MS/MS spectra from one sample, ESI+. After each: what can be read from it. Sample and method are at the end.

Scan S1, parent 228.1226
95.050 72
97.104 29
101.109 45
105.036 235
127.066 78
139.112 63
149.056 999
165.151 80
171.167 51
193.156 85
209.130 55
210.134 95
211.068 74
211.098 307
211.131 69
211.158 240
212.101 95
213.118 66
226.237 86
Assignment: Best ion formula, uncertain: C11H18NO4+. This ion alone may not settle the call. Some main peaks are unassigned, so the spectrum may be mixed. Observed at 4.5 min.

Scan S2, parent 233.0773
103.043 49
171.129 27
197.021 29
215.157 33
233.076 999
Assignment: Best ion formula, uncertain: C11H14NaO4+. This ion alone may not settle the call. Observed at 4.5 min.

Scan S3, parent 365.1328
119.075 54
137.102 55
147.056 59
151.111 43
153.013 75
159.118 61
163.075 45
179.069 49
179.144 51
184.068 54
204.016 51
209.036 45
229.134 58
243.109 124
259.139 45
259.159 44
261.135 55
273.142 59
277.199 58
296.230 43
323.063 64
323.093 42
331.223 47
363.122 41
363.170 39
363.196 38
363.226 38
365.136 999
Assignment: The ion is C20H22NaO5+. This ion alone may not settle the call. Observed at 4.4 min.

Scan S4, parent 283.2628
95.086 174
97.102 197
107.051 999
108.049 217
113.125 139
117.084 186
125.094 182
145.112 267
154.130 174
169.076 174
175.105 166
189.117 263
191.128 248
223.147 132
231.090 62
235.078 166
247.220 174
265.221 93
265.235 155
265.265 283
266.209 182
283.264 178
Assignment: Best ion formula, uncertain: C18H35O2+. A better scan would help confirm this. Some main peaks are unassigned, so the spectrum may be mixed. Observed at 4.3 min.

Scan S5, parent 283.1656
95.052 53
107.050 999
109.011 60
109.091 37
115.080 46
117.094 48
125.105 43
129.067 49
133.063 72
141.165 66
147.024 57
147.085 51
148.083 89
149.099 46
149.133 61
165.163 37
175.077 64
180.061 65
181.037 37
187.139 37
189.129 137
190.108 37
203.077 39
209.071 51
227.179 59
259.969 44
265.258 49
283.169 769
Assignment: The ion is C19H23O2+. A better scan would help confirm this. Confidence 0.90. Observed at 4.4 min.
Annotated peaks: 107.050: C7H7O+ (loss of C12H16O); 133.063: C9H9O+ (loss of C10H14O); 149.133: C11H17+ (loss of C8H6O2); 175.077: C11H11O2+ (loss of C8H12); 189.129: C13H17O+ (loss of C6H6O); 227.179: C17H23+ (loss of C2O2); 283.169: precursor

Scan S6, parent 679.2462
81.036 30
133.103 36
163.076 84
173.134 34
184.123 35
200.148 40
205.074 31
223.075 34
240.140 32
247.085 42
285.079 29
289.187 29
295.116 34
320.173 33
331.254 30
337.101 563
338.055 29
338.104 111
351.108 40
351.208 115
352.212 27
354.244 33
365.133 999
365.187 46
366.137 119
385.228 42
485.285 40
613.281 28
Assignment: No annotation. Observed at 4.4 min.

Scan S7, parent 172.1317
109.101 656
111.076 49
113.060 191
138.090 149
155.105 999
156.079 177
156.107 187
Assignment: The ion is C9H18NO2+. A better scan would help confirm this. Observed at 4.3 min.

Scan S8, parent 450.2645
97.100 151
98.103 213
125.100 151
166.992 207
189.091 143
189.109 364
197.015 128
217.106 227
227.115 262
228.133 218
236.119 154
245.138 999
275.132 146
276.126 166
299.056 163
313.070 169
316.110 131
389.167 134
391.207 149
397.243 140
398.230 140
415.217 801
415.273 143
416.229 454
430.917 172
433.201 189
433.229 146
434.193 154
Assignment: Best ion formula, uncertain: C21H40NO9+. A better scan would help confirm this. Observed at 4.3 min.

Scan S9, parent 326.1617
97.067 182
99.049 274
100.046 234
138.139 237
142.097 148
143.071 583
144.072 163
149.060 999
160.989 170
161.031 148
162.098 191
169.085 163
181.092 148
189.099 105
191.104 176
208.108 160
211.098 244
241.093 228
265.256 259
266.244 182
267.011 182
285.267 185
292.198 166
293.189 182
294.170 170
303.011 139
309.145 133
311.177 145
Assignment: Best ion formula, uncertain: C16H24NO6+. This ion alone may not settle the call. Observed at 4.3 min.

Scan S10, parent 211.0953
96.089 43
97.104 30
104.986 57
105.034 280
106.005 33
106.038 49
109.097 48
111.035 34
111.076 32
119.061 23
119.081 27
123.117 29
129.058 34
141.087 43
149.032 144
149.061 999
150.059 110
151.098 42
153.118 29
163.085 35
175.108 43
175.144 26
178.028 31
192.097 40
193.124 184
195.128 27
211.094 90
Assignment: [M+H]+ of C11H14O4, probably 2-(2-Hydroxyethoxy)ethyl benzoate, O=C(OCCOCCO)c1ccccc1. A better scan would help confirm this. Confidence 0.77. Observed at 4.4 min.
Annotated peaks: 105.034: C7H5O+ benzoyl; 149.061: C9H9O2+ (*CCOC(=O)c1ccccc1); 211.094: precursor
Structure candidates for C11H14O4 [M+H]+, most likely first: 2-(2-Hydroxyethoxy)ethyl benzoate, O=C(OCCOCCO)c1ccccc1 77%; something else 23%

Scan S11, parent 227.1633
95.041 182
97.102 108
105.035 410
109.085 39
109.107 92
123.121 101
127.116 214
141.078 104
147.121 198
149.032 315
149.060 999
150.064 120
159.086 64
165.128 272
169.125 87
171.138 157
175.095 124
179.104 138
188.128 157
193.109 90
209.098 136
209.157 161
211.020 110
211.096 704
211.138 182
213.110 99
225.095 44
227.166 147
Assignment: Best ion formula, uncertain: C13H23O3+. Some main peaks are unassigned, so the spectrum may be mixed. Observed at 4.4 min.

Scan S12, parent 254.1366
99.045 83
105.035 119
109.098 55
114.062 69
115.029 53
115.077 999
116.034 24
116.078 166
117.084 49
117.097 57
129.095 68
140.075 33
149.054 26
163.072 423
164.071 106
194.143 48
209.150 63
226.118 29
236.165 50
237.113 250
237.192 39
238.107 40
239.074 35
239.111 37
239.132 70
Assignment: Best ion formula, uncertain: C13H20NO4+. Confidence 0.57. Observed at 4.3 min.
Annotated peaks: 99.045: C5H7O2+ (loss of C8H13NO2); 115.077: C6H11O2+ (loss of C7H9NO2); 164.071: C9H10NO2+ (loss of C4H10O2); 237.113: C13H17O4+ (loss of NH3); 238.107: C12H16NO4+ (loss of CH4)

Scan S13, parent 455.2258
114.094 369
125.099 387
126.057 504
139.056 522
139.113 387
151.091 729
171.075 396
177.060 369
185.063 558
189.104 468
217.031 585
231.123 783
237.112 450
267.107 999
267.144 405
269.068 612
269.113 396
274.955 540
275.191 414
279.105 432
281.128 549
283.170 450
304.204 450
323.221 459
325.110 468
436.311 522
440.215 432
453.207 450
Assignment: Best ion formula, uncertain: C21H36NaO9+. This ion alone may not settle the call. Observed at 4.4 min.

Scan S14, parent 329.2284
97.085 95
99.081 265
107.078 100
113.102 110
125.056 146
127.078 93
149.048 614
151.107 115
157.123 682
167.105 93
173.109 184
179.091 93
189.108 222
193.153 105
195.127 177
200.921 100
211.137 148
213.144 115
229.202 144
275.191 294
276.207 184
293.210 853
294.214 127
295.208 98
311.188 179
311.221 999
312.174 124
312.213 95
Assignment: Best ion formula, uncertain: C18H33O5+. A better scan would help confirm this. Confidence 0.82. Observed at 4.4 min.
Annotated peaks: 99.081: C6H11O+; 157.123: C9H17O2+ (loss of C9H16O3); 179.091: C7H15O5+ (loss of C11H18); 293.210: C18H29O3+ (loss of 2 H2O); 311.221: C18H31O4+ (loss of H2O)

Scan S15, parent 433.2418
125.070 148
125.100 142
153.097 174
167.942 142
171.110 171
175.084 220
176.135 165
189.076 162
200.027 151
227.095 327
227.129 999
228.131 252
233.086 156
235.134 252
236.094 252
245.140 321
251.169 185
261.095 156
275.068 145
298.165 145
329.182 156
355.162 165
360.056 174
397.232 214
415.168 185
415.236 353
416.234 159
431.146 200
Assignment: The ion is C21H37O9+. A better scan would help confirm this. Some main peaks are unassigned, so the spectrum may be mixed. Observed at 4.4 min.

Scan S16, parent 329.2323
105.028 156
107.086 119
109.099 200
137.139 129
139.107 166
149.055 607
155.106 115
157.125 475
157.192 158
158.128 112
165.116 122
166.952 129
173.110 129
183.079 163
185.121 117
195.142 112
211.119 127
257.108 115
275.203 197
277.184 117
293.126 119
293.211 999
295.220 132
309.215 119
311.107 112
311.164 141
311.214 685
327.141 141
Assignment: Best ion formula, uncertain: C18H33O5+. Some main peaks are unassigned, so the spectrum may be mixed. Observed at 4.5 min.

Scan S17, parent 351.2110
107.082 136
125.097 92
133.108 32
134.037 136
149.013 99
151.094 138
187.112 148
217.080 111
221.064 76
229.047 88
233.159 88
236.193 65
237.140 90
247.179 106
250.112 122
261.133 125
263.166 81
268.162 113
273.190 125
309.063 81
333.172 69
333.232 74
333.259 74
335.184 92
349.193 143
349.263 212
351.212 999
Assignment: Best ion formula, uncertain: C18H32NaO5+. This ion alone may not settle the call. Observed at 4.4 min.

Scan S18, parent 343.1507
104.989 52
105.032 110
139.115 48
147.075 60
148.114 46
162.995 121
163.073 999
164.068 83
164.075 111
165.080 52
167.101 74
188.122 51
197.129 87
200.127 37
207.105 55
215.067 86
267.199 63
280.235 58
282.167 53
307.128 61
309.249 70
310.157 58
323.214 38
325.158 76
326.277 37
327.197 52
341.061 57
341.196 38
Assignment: Best ion formula, uncertain: C20H23O5+. Some main peaks are unassigned, so the spectrum may be mixed. Observed at 4.3 min.

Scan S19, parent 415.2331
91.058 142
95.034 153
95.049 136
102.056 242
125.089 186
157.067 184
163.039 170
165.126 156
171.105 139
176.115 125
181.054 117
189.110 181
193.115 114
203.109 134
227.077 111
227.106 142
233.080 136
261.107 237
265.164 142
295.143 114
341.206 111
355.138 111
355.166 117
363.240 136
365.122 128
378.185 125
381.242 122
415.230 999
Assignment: Best ion formula, uncertain: C21H35O8+. This ion alone may not settle the call. Observed at 4.4 min.

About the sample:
Sample origin: Homo sapiens
Instrument: maXis
Study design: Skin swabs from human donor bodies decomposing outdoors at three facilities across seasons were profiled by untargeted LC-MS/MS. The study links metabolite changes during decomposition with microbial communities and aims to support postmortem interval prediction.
Sample: treatment: decomposition of donor body outdoors; extract: 80% methanol; clinical group: deceased; method: reverse phase C18, positive ESI, maXis II; material: skin swab
Project: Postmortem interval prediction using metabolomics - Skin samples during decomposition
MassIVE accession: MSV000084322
